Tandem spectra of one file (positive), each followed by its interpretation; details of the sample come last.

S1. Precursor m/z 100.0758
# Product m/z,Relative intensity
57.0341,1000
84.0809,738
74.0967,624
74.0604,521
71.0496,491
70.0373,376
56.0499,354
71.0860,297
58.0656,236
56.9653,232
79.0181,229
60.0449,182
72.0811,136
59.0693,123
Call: The ion is C5H10NO+. Retention time: 0.6 min.

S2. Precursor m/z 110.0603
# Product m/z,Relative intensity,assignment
110.0603,1000,C6H8NO+ (precursor)
82.0653,131,C5H8N+ (CO lost)
87.0042,53,
68.9825,35,
68.0499,33,C4H6N+ (C2H2O lost)
94.0289,28,C5H4NO+ (CH4 lost)
82.0140,22,
86.9931,20,
96.0094,14,
96.0444,14,C5H6NO+ (CH2 lost)
67.0294,12,
67.0547,12,C5H7+ (HNCO lost)
67.0421,12,
55.0548,11,C4H7+ (C2HNO lost)
Call: C6H8NO+; most likely C6H7NO as [M+H]+. No structure assigned. A better scan would help confirm this. Retention time: 0.6 min.

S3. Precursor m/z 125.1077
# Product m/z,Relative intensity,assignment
125.1077,1000,C7H13N2+ (precursor)
84.9599,120,
83.0606,89,C4H7N2+ (C3H6 lost)
82.0654,73,C5H8N+ (C2H5N lost)
97.0765,50,C5H9N2+ (C2H4 lost)
84.0811,30,C5H10N+ (C2H3N lost)
70.0655,29,C4H8N+ (C3H5N lost)
98.0602,27,
80.0498,24,C5H6N+ (C2H7N lost)
110.0842,19,
108.0811,19,C7H10N+ (NH3 lost)
107.0603,14,
108.0444,13,
56.0502,11,C3H6N+ (C4H7N lost)
Call: Tentative composition C7H13N2+. Retention time: 0.6 min.

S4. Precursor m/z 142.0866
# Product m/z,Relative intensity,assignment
99.0919,1000,
142.0867,983,C7H12NO2+ (precursor)
113.9641,769,
110.0603,694,C6H8NO+ (CH4O lost)
124.0761,646,C7H10NO+ (H2O lost)
72.0812,302,C4H10N+ (C3H2O2 lost)
114.0916,292,C6H12NO+ (CO lost)
82.0654,260,C5H8N+ (C2H4O2 lost)
56.9427,223,
96.0809,209,C6H10N+ (CH2O2 lost)
100.0759,161,C5H10NO+ (C2H2O lost)
97.9689,149,
85.0763,137,
100.0952,122,
Call: C7H12NO2+; most likely C7H11NO2 as [M+H]+. No structure assigned. Retention time: 0.6 min.

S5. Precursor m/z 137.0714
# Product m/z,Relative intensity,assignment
98.0602,1000,C5H8NO+ (C2HN lost)
85.0762,585,
94.0653,509,C6H8N+ (HNCO lost)
96.0447,477,C5H6NO+ (C2H3N lost)
70.0655,388,C4H8N+ (C3HNO lost)
97.0762,341,
84.0559,314,
110.0843,223,
82.0657,191,C5H8N+ (C2HNO lost)
80.0496,174,C5H6N+ (C2H3NO lost)
55.0548,166,C4H7+ (C3H2N2O lost)
Call: Tentative composition C7H9N2O+. Retention time: 0.6 min.

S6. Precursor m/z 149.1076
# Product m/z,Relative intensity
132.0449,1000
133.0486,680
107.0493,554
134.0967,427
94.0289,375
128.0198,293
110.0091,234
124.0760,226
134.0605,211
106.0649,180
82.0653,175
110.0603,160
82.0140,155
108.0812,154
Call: The ion is C9H13N2+. A better scan would help confirm this. Some main peaks are unassigned, so the spectrum may be mixed. Retention time: 0.6 min.

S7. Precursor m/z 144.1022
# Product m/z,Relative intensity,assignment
127.0393,1000,
144.1024,576,C7H14NO2+ (precursor)
84.9600,318,
126.0918,285,C7H12NO+ (H2O lost)
88.0759,256,C4H10NO+ (C3H4O lost)
81.0701,238,C6H9+ (CH5NO2 lost)
99.0443,230,C5H7O2+ (C2H7N lost)
102.0916,213,C5H12NO+ (C2H2O lost)
72.0812,211,C4H10N+ (C3H4O2 lost)
70.0656,208,C4H8N+ (C3H6O2 lost)
85.0650,199,C5H9O+ (C2H5NO lost)
84.0811,127,C5H10N+ (C2H4O2 lost)
100.0759,112,C5H10NO+ (C2H4O lost)
86.0967,95,C5H12N+ (C2H2O2 lost)
Call: The ion is C7H14NO2+. Retention time: 0.6 min.

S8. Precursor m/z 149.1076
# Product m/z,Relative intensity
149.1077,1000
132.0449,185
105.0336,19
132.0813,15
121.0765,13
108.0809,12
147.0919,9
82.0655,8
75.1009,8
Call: Tentative composition C9H13N2+. Retention time: 0.6 min.

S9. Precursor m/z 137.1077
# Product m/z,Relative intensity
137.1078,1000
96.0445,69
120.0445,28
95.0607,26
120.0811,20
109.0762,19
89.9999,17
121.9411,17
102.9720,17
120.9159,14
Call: C8H13N2+; most likely C8H12N2 as [M+H]+. No structure assigned. Retention time: 0.6 min.

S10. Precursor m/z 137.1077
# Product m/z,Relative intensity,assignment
94.0653,1000,C6H8N+ (C2H5N lost)
70.0655,727,C4H8N+ (C4H5N lost)
98.0604,662,
112.0760,314,
96.0446,296,
82.0653,262,C5H8N+ (C3H5N lost)
111.0919,256,C6H11N2+ (C2H2 lost)
122.0603,188,
80.0497,181,C5H6N+ (C3H7N lost)
97.0760,176,C5H9N2+ (C3H4 lost)
85.0761,169,C4H9N2+ (C4H4 lost)
110.0714,164,
97.0476,105,
108.0447,104,
Call: Tentative composition C8H13N2+. Retention time: 0.6 min.

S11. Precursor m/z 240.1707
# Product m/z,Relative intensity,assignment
240.1710,1000,C12H22N3O2+ (precursor)
127.0869,320,C6H11N2O+
70.0656,303,C4H8N+
98.0603,193,C5H8NO+
129.1026,144,C6H13N2O+
222.1239,128,
126.0555,75,C6H8NO2+
115.0868,57,C5H11N2O+
195.1134,55,C10H15N2O2+ (C2H7N lost)
120.0810,55,C8H10N+
86.0966,53,C5H12N+
183.1132,45,C9H15N2O2+ (C3H7N lost)
151.0507,36,
84.0810,36,C5H10N+
Call: Tentative composition C12H22N3O2+. Retention time: 0.6 min.

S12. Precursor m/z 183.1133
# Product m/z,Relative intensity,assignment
183.1133,1000,C9H15N2O2+ (precursor)
113.9640,900,
124.0761,588,C7H10NO+ (C2H5NO lost)
165.1027,498,C9H13N2O+ (H2O lost)
166.0865,488,C9H12NO2+ (NH3 lost)
165.0658,337,
138.0552,335,C7H8NO2+ (C2H7N lost)
141.9587,299,
138.0918,284,C8H12NO+ (CH3NO lost)
70.0654,256,C4H8N+
137.0715,219,C7H9N2O+ (C2H6O lost)
152.0706,201,C8H10NO2+ (CH5N lost)
110.0605,183,C6H8NO+ (C3H7NO lost)
142.0502,146,
Call: Tentative composition C9H15N2O2+. Retention time: 0.6 min.

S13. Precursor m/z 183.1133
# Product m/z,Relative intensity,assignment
115.0869,1000,C5H11N2O+ (C4H4O lost)
140.0708,229,C7H10NO2+ (C2H5N lost)
70.0655,197,C4H8N+
84.0810,117,C5H10N+ (C4H5NO2 lost)
139.0868,95,C7H11N2O+ (C2H4O lost)
168.1392,93,
86.0966,84,C5H12N+ (C4H3NO2 lost)
125.0714,83,C6H9N2O+ (C3H6O lost)
112.0760,81,C6H10NO+ (C3H5NO lost)
155.1187,65,C8H15N2O+ (CO lost)
72.0811,59,C4H10N+
142.0504,52,
167.1182,49,
166.0865,45,C9H12NO2+ (NH3 lost)
Call: C9H15N2O2+; most likely C9H14N2O2 as [M+H]+. No structure assigned. Retention time: 0.6 min.

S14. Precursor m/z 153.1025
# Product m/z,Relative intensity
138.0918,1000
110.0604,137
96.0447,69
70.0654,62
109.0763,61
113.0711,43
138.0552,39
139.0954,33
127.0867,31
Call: The ion is C8H13N2O+. Retention time: 0.6 min.

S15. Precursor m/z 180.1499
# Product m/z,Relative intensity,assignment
111.0919,1000,C6H11N2+ (C4H7N lost)
180.1499,839,C10H18N3+ (precursor)
70.0655,232,C4H8N+
112.0950,117,
163.0869,106,
136.0758,99,
164.0704,89,
109.0762,84,C6H9N2+ (C4H9N lost)
123.0921,78,C7H11N2+ (C3H7N lost)
135.0562,77,
94.0654,70,C6H8N+ (C4H10N2 lost)
137.0712,65,
164.1068,63,
136.0590,54,
Call: The ion is C10H18N3+. A better scan would help confirm this. Retention time: 0.7 min.

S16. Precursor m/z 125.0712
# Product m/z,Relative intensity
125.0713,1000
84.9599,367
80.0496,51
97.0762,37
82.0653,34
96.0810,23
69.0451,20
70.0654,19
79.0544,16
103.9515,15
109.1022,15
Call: Tentative composition C6H9N2O+. Retention time: 0.7 min.

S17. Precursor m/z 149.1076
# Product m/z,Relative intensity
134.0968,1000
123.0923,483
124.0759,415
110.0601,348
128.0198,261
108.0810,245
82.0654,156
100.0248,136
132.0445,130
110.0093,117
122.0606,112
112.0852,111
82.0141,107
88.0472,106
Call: The ion is C9H13N2+. Retention time: 0.7 min.

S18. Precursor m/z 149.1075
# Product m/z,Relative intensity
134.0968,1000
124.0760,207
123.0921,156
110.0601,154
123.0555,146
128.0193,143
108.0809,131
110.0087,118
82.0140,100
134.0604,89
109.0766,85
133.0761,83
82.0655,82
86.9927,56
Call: The ion is C9H13N2+. Retention time: 0.7 min.

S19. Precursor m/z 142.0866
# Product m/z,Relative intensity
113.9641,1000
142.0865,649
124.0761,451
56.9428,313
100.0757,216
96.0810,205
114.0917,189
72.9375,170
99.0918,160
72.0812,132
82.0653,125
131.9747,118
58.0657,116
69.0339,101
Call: C7H12NO2+; most likely C7H11NO2 as [M+H]+. No structure assigned. Retention time: 0.7 min.

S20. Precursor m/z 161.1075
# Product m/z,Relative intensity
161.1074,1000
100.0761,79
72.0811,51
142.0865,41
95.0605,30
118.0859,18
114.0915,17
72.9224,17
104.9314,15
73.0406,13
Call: The ion is C10H13N2+. A better scan would help confirm this. Retention time: 0.7 min.

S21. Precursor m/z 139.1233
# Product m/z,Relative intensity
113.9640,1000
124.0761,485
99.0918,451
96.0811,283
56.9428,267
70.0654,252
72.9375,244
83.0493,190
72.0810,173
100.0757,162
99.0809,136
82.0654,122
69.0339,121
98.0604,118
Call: The ion is C8H15N2+. A better scan would help confirm this. Some main peaks are unassigned, so the spectrum may be mixed. Retention time: 0.7 min.

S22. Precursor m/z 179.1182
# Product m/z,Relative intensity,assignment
163.1232,1000,
111.0919,493,C6H11N2+ (C4H4O lost)
136.0761,302,C8H10NO+ (C2H5N lost)
164.0704,265,
164.1075,235,
163.0865,220,C9H11N2O+ (CH4 lost)
70.0656,211,C4H8N+
121.0846,151,
84.0808,139,C5H10N+ (C5H5NO lost)
150.0917,133,C9H12NO+ (CH3N lost)
109.0762,129,C6H9N2+ (C4H6O lost)
164.1266,121,
122.0602,114,C7H8NO+ (C3H7N lost)
150.0554,111,
Call: Tentative composition C10H15N2O+. Possibly formed in the source. Retention time: 0.7 min.

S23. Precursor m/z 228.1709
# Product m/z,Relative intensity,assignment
129.1026,1000,C6H13N2O+ (C5H9NO lost)
72.0811,428,C4H10N+
115.0869,388,C5H11N2O+
86.0966,218,C5H12N+
70.0656,175,C4H8N+
116.0709,166,C5H10NO2+
112.0758,96,C6H10NO+
210.1245,58,
183.1136,56,C9H15N2O2+ (C2H7N lost)
211.1080,52,
183.1498,52,C10H19N2O+ (CH3NO lost)
140.0712,34,
141.1028,33,
130.1064,32,
Call: Tentative composition C11H22N3O2+. Likely class: Carboxylic acids and derivatives. Retention time: 0.7 min.

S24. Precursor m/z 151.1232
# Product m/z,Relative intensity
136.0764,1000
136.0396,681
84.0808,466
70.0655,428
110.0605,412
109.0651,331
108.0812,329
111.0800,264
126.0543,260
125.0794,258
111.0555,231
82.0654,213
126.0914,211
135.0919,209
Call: Tentative composition C9H15N2+. A better scan would help confirm this. Some main peaks are unassigned, so the spectrum may be mixed. Retention time: 0.7 min.

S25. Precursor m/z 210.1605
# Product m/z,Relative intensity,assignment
210.1608,1000,C11H20N3O+ (precursor)
70.0655,203,C4H8N+
99.0918,200,C5H11N2+
193.0976,149,
182.1660,120,C10H20N3+ (CO lost)
149.0597,116,
193.1345,110,C11H17N2O+ (NH3 lost)
115.0869,106,C5H11N2O+ (C6H9N lost)
165.1026,98,C9H13N2O+ (C2H7N lost)
72.0811,94,C4H10N+
84.0446,76,C4H6NO+
179.1183,73,C10H15N2O+ (CH5N lost)
107.0606,70,C6H7N2+
105.0339,63,C7H5O+
Call: Tentative composition C11H20N3O+. A better scan would help confirm this. Retention time: 0.7 min.

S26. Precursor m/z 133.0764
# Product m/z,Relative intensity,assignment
133.0764,1000,C8H9N2+ (precursor)
107.0606,35,C6H7N2+ (C2H2 lost)
117.0701,21,
91.0547,19,C7H7+ (CH2N2 lost)
106.9926,17,
73.0246,11,
Call: C8H9N2+; most likely C8H8N2 as [M+H]+. No structure assigned. Retention time: 0.7 min.
Ranked candidates for C8H8N2 [M+H]+: 3,5-dihydro-1,6-naphthyridine, C1=NCC2=CCC=NC2=C1: 0.18; 2,3-dihydrophthalazine, C1=c2ccccc2=CNN1: 0.04; 2-(ethylideneamino)cyclopenta-1,4-diene-1-carbonitrile, CC=NC1=C(C#N)C=CC1: 0.03; not listed: 0.75

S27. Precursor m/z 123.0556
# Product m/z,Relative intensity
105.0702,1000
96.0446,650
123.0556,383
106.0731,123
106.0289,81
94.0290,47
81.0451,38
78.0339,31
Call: C6H7N2O+; most likely C6H6N2O as [M+H]+. No structure assigned. Retention time: 0.7 min.

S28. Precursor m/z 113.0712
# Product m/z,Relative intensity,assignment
113.0713,1000,C5H9N2O+ (precursor)
70.0655,195,C4H8N+ (HNCO lost)
84.0446,109,C4H6NO+ (CH3N lost)
84.0810,42,
67.0546,32,
56.0500,26,C3H6N+ (C2H3NO lost)
69.0704,22,
94.0653,18,
53.0392,17,C4H5+ (CH4N2O lost)
62.9775,16,
58.0145,13,
Call: C5H9N2O+; most likely C5H8N2O as [M+H]+. No structure assigned. Retention time: 0.7 min.
Ranked candidates for C5H8N2O [M+H]+: 4-methyl-5,6-dihydro-1H-pyrimidin-2-one, CC1=NC(=O)NCC1: 0.12; not listed: 0.88

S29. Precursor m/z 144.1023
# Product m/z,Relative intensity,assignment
84.9599,1000,
99.0443,757,C5H7O2+ (C2H7N lost)
126.0917,316,C7H12NO+ (H2O lost)
144.1023,311,C7H14NO2+ (precursor)
85.0650,245,C5H9O+ (C2H5NO lost)
74.0604,225,C3H8NO+ (C4H6O lost)
98.0965,190,C6H12N+ (CH2O2 lost)
99.0806,162,C6H11O+ (CH3NO lost)
71.0495,151,C4H7O+ (C3H7NO lost)
102.0914,146,C5H12NO+ (C2H2O lost)
70.0655,122,C4H8N+ (C3H6O2 lost)
88.0759,101,C4H10NO+ (C3H4O lost)
113.0603,92,C6H9O2+ (CH5N lost)
84.0810,74,C5H10N+ (C2H4O2 lost)
Call: The ion is C7H14NO2+. Retention time: 0.8 min.

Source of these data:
Sample origin: Homo sapiens
Mass spectrometer: Q Exactive
Treatment: hydrogen peroxide bleaching
Material: tooth crown (enamel and dentin)
Method: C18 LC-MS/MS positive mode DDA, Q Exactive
Project: phase 3 300 human teeth samples
